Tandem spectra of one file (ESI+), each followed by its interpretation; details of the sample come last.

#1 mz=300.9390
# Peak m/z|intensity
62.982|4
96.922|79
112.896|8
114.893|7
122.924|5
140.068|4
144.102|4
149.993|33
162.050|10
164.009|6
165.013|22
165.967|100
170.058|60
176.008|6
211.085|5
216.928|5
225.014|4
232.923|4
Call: Likely inorganic or metal-containing ion. Confidence 0.80. It comes off at 0.3 min.

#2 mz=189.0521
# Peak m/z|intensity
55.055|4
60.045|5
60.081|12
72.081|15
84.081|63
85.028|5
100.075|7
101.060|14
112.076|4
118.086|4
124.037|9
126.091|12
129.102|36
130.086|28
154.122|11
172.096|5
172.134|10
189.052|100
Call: Low-mass fragments fit 85.028 C4H5O2+, 84.081 C5H10N+, 72.081 C4H10N+, 60.081 C3H10N+, 60.045 C2H6NO+, 55.055 C4H7+. Commonly read as 84.081 (lysine or pipecolate immonium), though other structures fit. It comes off at 0.3 min.

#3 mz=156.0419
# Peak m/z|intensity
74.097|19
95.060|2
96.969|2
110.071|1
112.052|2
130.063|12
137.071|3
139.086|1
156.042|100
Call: Losses from the precursor: CO2 to 112.052. It comes off at 0.3 min.

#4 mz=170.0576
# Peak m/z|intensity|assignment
82.989|13|C2H4KO+
100.076|3|C5H10NO+
108.044|1|
109.076|1|
110.984|19|C3H4KO2+
124.086|1|
134.060|2|
152.022|2|
152.071|11|
153.074|1|
170.058|100|C6H13KNO2+ precursor
Call: Likely formula C6H13NO2 ([M+K]+, ion C6H13KNO2+). This ion alone may not settle the call. Confidence 0.84. It comes off at 0.3 min.

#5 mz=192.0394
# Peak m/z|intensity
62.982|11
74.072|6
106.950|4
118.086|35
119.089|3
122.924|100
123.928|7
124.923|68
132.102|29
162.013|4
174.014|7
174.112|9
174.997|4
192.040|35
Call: Unknown. It comes off at 0.3 min.

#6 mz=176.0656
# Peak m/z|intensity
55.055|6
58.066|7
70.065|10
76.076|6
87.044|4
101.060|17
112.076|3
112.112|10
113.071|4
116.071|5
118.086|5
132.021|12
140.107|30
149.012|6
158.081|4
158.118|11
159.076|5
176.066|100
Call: Low-mass fragments fit 113.071 C5H9N2O+, 76.076 C3H10NO+. It comes off at 0.3 min.

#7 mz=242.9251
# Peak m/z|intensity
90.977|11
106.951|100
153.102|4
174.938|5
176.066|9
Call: Likely inorganic or metal-containing ion. Confidence 0.80. It comes off at 0.3 min.

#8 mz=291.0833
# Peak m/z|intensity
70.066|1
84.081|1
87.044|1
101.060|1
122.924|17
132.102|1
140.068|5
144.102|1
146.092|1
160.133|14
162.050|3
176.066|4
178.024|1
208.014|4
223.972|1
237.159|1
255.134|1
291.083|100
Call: Low-mass fragments fit 87.044 C4H7O2+, 84.081 C5H10N+, 70.066 C4H8N+. It comes off at 0.3 min.

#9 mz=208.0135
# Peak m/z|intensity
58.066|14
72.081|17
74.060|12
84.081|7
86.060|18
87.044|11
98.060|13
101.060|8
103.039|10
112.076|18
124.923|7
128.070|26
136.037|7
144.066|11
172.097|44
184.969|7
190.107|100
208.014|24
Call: Likely inorganic or metal-containing ion. This scan alone may not settle the call. Confidence 0.78. It comes off at 0.3 min.

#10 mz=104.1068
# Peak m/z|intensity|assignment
56.965|2|
58.066|19|C3H8N+
60.081|18|C3H10N+
62.060|6|C2H8NO+
69.034|6|
69.070|3|C5H9+
84.015|1|
84.960|1|
86.060|7|
86.096|19|C5H12N+
87.044|23|
87.100|2|
104.107|100|C5H14NO+ precursor
Call: Composition C5H14NO+; not identified further. Class: Organonitrogen compounds. Confidence 1.00. It comes off at 0.3 min.

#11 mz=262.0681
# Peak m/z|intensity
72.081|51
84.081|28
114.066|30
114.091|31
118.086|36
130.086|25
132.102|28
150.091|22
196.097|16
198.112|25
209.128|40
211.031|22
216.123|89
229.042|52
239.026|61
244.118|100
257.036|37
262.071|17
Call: Best ion formula, uncertain: C8H17KNO6+. This ion alone may not settle the call. It comes off at 0.3 min.

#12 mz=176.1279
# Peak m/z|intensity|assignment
55.055|17|C4H7+
56.965|10|
58.066|18|C3H8N+
70.065|37|C4H8N+
76.076|16|C3H10NO+
87.044|9|C4H7O2+
101.060|44|C5H9O2+
103.024|10|
112.076|13|C6H10NO+
112.112|26|C7H14N+
113.071|19|
116.070|16|C5H10NO2+
140.107|69|C8H14NO+
147.050|12|
149.012|35|
158.118|23|C8H16NO2+
159.076|25|
176.128|100|C8H18NO3+ precursor
Call: [M+H]+ of C8H17NO3; best candidate, uncertain: 5-(2-hydroxypropylamino)pentanoic acid, CC(O)CNCCCCC(=O)O. Confidence 0.60. It comes off at 0.3 min.
Chance of each structure for C8H17NO3 [M+H]+: 60% 5-(2-hydroxypropylamino)pentanoic acid, CC(O)CNCCCCC(=O)O; 9% 5-(3-hydroxypropylamino)pentanoic acid, O=C(O)CCCCNCCCO; 31% something else

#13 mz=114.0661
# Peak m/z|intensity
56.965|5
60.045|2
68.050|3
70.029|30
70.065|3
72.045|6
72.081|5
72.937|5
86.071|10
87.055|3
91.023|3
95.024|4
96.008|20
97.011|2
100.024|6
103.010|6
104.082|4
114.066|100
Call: Likely formula C4H7N3O ([M+H]+, ion C4H8N3O+). It comes off at 0.3 min.

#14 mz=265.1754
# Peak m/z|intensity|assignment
84.081|97|C5H10N+
86.096|98|C5H12N+
103.123|17|C5H15N2+
122.071|100|
144.048|23|
164.107|21|C10H14NO+
181.133|26|C10H17N2O+
182.118|21|C10H16NO2+
200.128|87|C10H18NO3+
201.131|21|
212.128|42|C11H18NO3+
218.139|20|C10H20NO4+
228.123|52|
229.155|29|C11H21N2O3+
246.133|58|
247.137|16|
247.165|23|C11H23N2O4+
265.176|39|C11H25N2O5+ precursor
Call: Likely formula C11H24N2O5 ([M+H]+, ion C11H25N2O5+). Class: Organooxygen compounds. Confidence 0.93. It comes off at 0.3 min.
Chance of each structure for C11H24N2O5 [M+H]+: 11% NCCCCCNCC(=O)C(O)C(O)C(O)CO (in silico); 3% NCCCCCNC(C=O)C(O)C(O)C(O)CO (in silico); 86% something else

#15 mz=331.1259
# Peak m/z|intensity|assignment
70.065|11|C4H8N+
84.081|12|C5H10N+
86.097|85|C5H12N+
116.071|11|C5H10NO2+
123.044|13|C7H7O2+
132.102|48|C6H14NO2+
136.076|67|C8H10NO+
137.046|39|
153.041|18|
165.055|73|C9H9O3+
171.088|25|
182.081|90|C9H12NO3+
199.083|12|
200.076|24|
218.087|50|
223.032|13|C7H8N2NaO5+
285.165|25|
303.176|100|
Call: Best ion formula, uncertain: C15H20N2NaO5+. This scan alone may not settle the call. Confidence 0.72. It comes off at 0.4 min.

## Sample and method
Organism or sample type: Homo sapiens
Mass spectrometer: Q Exactive
Study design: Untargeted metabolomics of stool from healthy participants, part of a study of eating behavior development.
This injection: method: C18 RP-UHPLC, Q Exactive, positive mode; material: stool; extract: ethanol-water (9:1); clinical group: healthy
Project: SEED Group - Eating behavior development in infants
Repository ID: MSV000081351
